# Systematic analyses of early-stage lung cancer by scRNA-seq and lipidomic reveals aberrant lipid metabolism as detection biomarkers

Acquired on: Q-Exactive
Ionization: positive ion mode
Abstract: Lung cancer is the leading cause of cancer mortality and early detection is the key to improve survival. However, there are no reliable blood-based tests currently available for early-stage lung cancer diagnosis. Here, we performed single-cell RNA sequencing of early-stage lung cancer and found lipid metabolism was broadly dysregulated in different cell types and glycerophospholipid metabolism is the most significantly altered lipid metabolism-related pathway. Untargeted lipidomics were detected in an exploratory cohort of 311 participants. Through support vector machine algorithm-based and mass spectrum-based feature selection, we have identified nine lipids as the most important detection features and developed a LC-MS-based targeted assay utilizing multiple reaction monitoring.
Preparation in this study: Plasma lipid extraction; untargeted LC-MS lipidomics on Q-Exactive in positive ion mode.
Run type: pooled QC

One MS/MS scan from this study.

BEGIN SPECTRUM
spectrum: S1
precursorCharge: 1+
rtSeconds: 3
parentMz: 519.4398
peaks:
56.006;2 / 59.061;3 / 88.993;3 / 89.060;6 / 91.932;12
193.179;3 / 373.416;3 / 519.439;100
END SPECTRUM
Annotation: The ion is C31H60NaO4+. This ion alone may not settle the call.
